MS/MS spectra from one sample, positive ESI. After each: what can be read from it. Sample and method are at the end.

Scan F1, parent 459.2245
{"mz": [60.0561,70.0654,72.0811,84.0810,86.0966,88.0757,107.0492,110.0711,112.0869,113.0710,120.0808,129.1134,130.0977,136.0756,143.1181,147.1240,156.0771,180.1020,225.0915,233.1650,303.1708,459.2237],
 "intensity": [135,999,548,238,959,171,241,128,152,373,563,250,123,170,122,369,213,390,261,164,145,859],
 "label": ["","C4H8N+","C4H10N+","C5H10N+","C5H12N+","C4H10NO+","C7H7O+","C5H8N3+","C5H10N3+","C5H9N2O+","C8H10N+","C5H13N4+","C5H12N3O+","C8H10NO+","C7H15N2O+","C5H15N4O+","C6H10N3O2+","C10H14NO2+","C15H13O2+","C14H21N2O+","C17H23N2O3+","precursor"]}
Which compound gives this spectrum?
Best ion formula, uncertain: C23H31N4O6+. Another ion of the same compound would help confirm this. Confidence 0.62. RT = 2.9 min

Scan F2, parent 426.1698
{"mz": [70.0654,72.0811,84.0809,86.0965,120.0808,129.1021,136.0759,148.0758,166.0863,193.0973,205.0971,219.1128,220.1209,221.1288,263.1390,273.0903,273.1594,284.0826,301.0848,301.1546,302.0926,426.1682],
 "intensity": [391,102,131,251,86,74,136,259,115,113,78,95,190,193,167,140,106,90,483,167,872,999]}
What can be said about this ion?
Formula candidates: C19H28N3O6S+, score 0.65. If right, neutral C19H27N3O6S, [M+H]+. If C19H28N3O6S+: assigned ions: 301.1546 C17H21N2O3+, 301.0848 C12H17N2O5S+, 273.1594 C16H21N2O2+, 273.0903 C11H17N2O4S+, 263.1390 C14H19N2O3+, 221.1288 C12H17N2O2+, 219.1128 C12H15N2O2+, 205.0971 C11H13N2O2+, 193.0973 C10H13N2O2+, 166.0863 C9H12NO2+, 148.0758 C9H10NO+, 136.0759 C8H10NO+, 129.1021 C6H13N2O+, 120.0808 C8H10N+, 86.0965 C5H12N+, 84.0809 C5H10N+, 72.0811 C4H10N+, 70.0654 C4H8N+. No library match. RT = 2.9 min

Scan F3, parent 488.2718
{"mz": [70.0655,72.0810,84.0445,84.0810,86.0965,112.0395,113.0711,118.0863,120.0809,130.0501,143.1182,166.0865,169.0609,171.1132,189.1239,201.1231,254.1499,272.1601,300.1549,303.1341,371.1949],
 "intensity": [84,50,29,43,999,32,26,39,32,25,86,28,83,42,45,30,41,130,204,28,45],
 "label": ["C4H8N+","C4H10N+","","C5H10N+","C5H12N+","","","","","","C7H15N2O+","","C7H9N2O3+","C8H15N2O2+","C8H17N2O3+","","C12H20N3O3+","C12H22N3O4+","C13H22N3O5+","",""]}
What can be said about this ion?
C21H38N5O8+; most likely C21H37N5O8 as [M+H]+. No structure assigned. Confidence 0.71. RT = 2.9 min

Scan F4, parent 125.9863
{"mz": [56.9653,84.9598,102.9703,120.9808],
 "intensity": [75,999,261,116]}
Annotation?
Reads as calcium adduct ion (CaC3H4NO2+). Confidence 0.65. RT = 2.9 min

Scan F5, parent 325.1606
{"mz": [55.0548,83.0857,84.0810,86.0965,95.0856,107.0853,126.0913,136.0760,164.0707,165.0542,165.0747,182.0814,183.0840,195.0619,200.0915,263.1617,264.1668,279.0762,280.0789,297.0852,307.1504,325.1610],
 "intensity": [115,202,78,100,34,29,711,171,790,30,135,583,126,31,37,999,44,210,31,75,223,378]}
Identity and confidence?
Losses from the precursor: H2O to 307.1504. By mass alone: 126.0913 C7H12NO+, 86.0965 C5H12N+, 84.0810 C5H10N+, 83.0857 C6H11+, 55.0548 C4H7+. No confident formula. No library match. RT = 2.9 min

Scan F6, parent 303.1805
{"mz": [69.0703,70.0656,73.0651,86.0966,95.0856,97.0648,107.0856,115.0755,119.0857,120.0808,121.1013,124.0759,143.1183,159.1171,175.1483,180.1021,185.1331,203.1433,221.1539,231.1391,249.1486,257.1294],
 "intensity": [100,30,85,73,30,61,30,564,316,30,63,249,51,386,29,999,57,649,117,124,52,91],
 "label": ["C5H9+","","C4H9O+","","","C6H9O+","","C6H11O2+","C9H11+","","C9H13+","","","C12H15+","","","C14H17+","C14H19O+","C14H21O2+ (loss of CH6O4)","C15H19O2+ (loss of H8O4)","C15H21O3+ (loss of 3 H2O)",""]}
Annotation?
C15H27O6+; most likely C15H26O6 as [M+H]+. No structure assigned. Confidence 0.73. RT = 3.0 min

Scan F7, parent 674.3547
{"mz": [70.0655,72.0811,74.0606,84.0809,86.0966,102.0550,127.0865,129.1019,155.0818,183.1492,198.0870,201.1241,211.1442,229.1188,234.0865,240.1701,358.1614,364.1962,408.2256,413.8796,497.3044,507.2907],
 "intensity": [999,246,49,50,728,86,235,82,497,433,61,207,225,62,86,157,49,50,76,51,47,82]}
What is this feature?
By mass alone: 155.0818 C7H11N2O2+, 102.0550 C4H8NO2+, 86.0966 C5H12N+, 72.0811 C4H10N+, 70.0655 C4H8N+. No confident formula. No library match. RT = 3.0 min

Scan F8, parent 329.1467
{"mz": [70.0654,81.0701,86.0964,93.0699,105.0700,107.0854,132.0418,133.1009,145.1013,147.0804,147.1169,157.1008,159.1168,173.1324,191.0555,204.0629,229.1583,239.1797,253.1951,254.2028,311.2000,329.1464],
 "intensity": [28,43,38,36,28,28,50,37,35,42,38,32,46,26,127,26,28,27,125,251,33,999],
 "label": ["C4H8N+","C6H9+","C5H12N+","C7H9+","C8H9+","C8H11+","C6H7NNaO+","C10H13+","C11H13+","C10H11O+","C11H15+","C12H13+","C12H15+","C13H17+","C8H10NNaO3+•","C9H11NNaO3+","","","","","","precursor"]}
Which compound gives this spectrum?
Best ion formula, uncertain: C16H22N2NaO4+. Another ion of the same compound would help confirm this. Confidence 0.66. RT = 3.0 min

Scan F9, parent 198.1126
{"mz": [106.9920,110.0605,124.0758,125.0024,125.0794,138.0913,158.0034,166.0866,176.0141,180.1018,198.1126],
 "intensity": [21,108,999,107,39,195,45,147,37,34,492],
 "label": ["","C6H8NO+ (loss of C4H8O2)","C7H10NO+ (loss of C3H6O2)","","","C8H12NO+ (loss of C2H4O2)","","C9H12NO2+ (loss of CH4O)","","","precursor"]}
Annotation?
C10H16NO3+; most likely C10H15NO3 as [M+H]+. No structure assigned. Confidence 0.71. RT = 3.0 min

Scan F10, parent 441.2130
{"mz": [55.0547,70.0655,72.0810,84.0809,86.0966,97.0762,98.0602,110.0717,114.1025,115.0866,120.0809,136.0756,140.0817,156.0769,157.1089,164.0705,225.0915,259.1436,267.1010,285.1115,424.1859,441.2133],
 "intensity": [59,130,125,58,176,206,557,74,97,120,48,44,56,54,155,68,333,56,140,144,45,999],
 "label": ["C4H7+","C4H8N+","C4H10N+","C5H10N+","C5H12N+","C5H9N2+","C5H8NO+","C5H8N3+","C5H12N3+","C5H11N2O+","C8H10N+","C8H10NO+","C6H10N3O+","C6H10N3O2+","C6H13N4O+","C9H10NO2+","C15H13O2+","C15H19N2O2+","C17H15O3+","C17H17O4+","C23H26N3O5+ (loss of NH3)","precursor"]}
What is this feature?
C23H29N4O5+; most likely C23H28N4O5 as [M+H]+. No structure assigned. Confidence 0.76. RT = 3.0 min.
Ranked candidates for C23H28N4O5 [M+H]+: 0.13 N=C(N)NCCCCNC(=O)C1c2cc(CCC(=O)O)ccc2OC1c1ccc(O)cc1 (in silico) | 0.03 N=C(N)NCCCCNC(=O)C1C(c2ccc(O)cc2)C(C(=O)O)C1c1ccc(O)cc1 (in silico) | 0.84 other

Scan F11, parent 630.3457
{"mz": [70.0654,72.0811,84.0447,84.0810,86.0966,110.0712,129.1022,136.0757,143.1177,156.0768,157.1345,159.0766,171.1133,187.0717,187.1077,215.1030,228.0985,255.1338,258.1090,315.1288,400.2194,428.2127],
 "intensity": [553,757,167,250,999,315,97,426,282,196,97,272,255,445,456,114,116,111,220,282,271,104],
 "label": ["C4H8N+","C4H10N+","C4H6NO+","C5H10N+","C5H12N+","C5H8N3+","C6H13N2O+","C8H10NO+","C7H15N2O+","C6H10N3O2+","C8H17N2O+","C6H11N2O3+","C8H15N2O2+","C7H11N2O4+","C8H15N2O3+","C9H15N2O4+","","C12H19N2O4+","","","","C18H30N5O7+"]}
What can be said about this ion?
C27H48N7O10+; most likely C27H47N7O10 as [M+H]+. No structure assigned. Confidence 0.89. RT = 3.0 min

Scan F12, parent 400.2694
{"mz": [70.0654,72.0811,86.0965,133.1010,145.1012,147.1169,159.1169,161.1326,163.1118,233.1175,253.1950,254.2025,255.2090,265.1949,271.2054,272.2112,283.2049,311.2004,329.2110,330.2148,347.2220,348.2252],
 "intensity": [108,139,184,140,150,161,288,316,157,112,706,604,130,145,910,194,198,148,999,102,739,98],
 "label": ["","","","C10H13+","C11H13+","C11H15+","C12H15+","C12H17+","C11H15O+","","C19H25+","C19H26+•","","C20H25+","C19H27O+","","C20H27O+","C21H27O2+ (loss of H11NO4)","C21H29O3+ (loss of H9NO3)","","C21H31O4+ (loss of 2 H2O + NH3)",""]}
Identity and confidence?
[M+NH4]+ of C21H34O6; a weak lead is CC12CCC(O)CC1CCC1C2C(O)CC2(C)C1CCC2(O)C(O)C(=O)O or something close to it. Confidence 0.52. RT = 3.0 min.
Ranked candidates for C21H34O6 [M+NH4]+: 0.20 CC12CCC(O)CC1CCC1C2C(O)CC2(C)C1CCC2(O)C(O)C(=O)O | 0.80 other

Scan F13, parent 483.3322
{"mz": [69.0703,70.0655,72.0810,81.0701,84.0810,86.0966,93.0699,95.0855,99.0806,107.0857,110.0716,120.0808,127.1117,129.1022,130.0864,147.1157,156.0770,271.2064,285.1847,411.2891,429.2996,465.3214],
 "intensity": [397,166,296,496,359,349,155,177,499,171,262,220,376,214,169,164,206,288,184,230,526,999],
 "label": ["C5H9+","C4H8N+","C4H10N+","C6H9+","C5H10N+","C5H12N+","C7H9+","C7H11+","C6H11O+","C8H11+","C5H8N3+","C8H10N+","C8H15O+","C6H13N2O+","C6H12NO2+","","C6H10N3O2+","C19H27O+","C19H25O2+","","","C28H41N4O2+ (loss of H2O)"]}
Annotation?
Best ion formula, uncertain: C28H43N4O3+. Confidence 0.70. RT = 3.1 min

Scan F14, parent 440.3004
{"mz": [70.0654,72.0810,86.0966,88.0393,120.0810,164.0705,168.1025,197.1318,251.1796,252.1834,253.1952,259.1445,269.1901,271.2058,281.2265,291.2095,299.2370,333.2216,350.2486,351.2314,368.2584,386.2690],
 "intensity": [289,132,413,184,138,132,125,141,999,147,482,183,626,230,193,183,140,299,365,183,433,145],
 "label": ["","","","","","C9H10NO2+","C9H14NO2+","C15H17+","","","","","","","C21H29+","C22H27+","C21H31O+","","C24H32NO+ (loss of H10O5)","C24H31O2+ (loss of H11NO4)","C24H34NO2+ (loss of H8O4)","C24H36NO3+ (loss of 3 H2O)"]}
Best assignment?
Best ion formula, uncertain: C24H42NO6+. This spectrum alone may not be enough to confirm it. Confidence 0.55. RT = 3.1 min

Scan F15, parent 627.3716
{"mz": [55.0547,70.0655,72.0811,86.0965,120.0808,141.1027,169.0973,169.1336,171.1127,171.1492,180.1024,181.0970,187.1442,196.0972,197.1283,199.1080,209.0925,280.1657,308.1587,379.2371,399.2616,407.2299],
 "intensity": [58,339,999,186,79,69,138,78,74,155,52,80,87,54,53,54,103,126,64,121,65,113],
 "label": ["C4H7+","C4H8N+","C4H10N+","C5H12N+","C8H10N+","C7H13N2O+","C8H13N2O2+","C9H17N2O+","C8H15N2O2+","C9H19N2O+","C10H14NO2+","C9H13N2O2+","C9H19N2O2+","C10H14NO3+","C10H17N2O2+","C9H15N2O3+","C10H13N2O3+","C14H22N3O3+","","C21H33NO5+•","C19H35N4O5+","C20H31N4O5+"]}
Which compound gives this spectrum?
C29H51N6O9+; most likely C29H50N6O9 as [M+H]+. No structure assigned. Confidence 0.76. RT = 3.1 min.
Ranked candidates for C29H50N6O9 [M+H]+: 0.12 CC(C)CC(NC(=O)C(C)NC(=O)C(NC(=O)C(NC(=O)C1CCCN1C(=O)C(N)CCC(=O)O)C(C)C)C(C)C)C(=O)O (in silico) | 0.88 other
